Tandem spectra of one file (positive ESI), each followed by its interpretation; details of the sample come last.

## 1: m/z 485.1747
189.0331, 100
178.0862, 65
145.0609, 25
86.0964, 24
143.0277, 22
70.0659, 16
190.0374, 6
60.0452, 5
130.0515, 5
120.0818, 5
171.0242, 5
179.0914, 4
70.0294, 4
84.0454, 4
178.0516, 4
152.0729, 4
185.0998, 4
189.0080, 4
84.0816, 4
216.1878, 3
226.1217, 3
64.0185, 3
Small ions: 86.0964 C5H12N+, 70.0659 C4H8N+, 60.0452 C2H6NO+. Retention 2.0 min.

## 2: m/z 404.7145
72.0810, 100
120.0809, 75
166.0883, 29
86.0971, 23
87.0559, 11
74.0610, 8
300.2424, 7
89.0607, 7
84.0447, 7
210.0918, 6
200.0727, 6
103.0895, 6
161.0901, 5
Small ions: 120.0809 C8H10N+, 89.0607 C4H9O2+, 87.0559 C3H7N2O+, 86.0971 C5H12N+, 84.0447 C4H6NO+, 74.0610 C3H8NO+, 72.0810 C4H10N+. Retention 2.1 min.

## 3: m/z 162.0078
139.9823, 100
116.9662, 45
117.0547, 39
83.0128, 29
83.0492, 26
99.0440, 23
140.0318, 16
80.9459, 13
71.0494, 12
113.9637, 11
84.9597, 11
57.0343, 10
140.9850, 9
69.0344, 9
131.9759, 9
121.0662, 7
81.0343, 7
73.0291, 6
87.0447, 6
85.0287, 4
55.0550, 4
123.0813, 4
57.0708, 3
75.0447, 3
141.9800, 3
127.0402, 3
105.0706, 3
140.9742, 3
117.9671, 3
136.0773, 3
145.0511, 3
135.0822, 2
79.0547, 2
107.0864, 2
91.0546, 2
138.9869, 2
Likely inorganic or metal-containing ion. A better scan would help confirm this. Retention 2.2 min.

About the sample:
Source: Mus musculus
Instrument: Q-Exactive
Preparation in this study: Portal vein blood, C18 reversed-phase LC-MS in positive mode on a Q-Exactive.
Run details: medium: high-fat diet; genotype: LDLR knockout; time: 6 weeks; latitude and longitude as deposited: 32.84 N, 117.26 W; method: C18 reversed-phase, positive mode, Q-Exactive; treatment: intermittent hypoxia (IHH); material: portal vein blood
Data set: Mouse Blood Metabolites
Tags: Mouse, Blood
